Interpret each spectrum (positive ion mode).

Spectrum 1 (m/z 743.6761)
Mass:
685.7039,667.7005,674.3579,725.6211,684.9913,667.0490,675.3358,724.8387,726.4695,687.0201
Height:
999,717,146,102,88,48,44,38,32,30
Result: The ion is C49H88N2NaO+. This scan alone may not settle the call. Some main peaks are unassigned, so the spectrum may be mixed. Eluted at 33.2 min.

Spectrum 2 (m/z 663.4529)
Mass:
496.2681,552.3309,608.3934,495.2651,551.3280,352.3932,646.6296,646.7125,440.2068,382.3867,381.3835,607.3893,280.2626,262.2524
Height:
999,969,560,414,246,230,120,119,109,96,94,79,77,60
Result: The ion is C42H64O4P+. Eluted at 33.2 min.

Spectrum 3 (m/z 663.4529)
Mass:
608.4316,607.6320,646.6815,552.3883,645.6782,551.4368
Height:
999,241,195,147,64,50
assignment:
C39H61O3P+•,-,-,-,-,-
Result: [M+H]+ of C42H63O4P, probably Tris(2,4-di-tert-butylphenyl)phosphate, CC(C)(C)c1ccc(OP(=O)(Oc2ccc(C(C)(C)C)cc2C(C)(C)C)Oc2ccc(C(C)(C)C)cc2C(C)(C)C)c(C(C)(C)C)c1. Class: Organic phosphoric acids and derivatives. This scan alone may not settle the call. (p = 0.77). Eluted at 33.2 min.
Ranked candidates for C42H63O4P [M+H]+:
77% Tris(2,4-di-tert-butylphenyl)phosphate, CC(C)(C)c1ccc(OP(=O)(Oc2ccc(C(C)(C)C)cc2C(C)(C)C)Oc2ccc(C(C)(C)C)cc2C(C)(C)C)c(C(C)(C)C)c1
23% something else

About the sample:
Source given for the study: soil microbial community
Instrument: LTQ Orbitrap Velos Pro
Material: arid grassland soil
Time: 10 min after wet-up
Method: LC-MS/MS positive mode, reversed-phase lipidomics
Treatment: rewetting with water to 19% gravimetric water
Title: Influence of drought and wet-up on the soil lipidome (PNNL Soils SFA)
Tags: soil lipidomics, drought, wet-up
Accession: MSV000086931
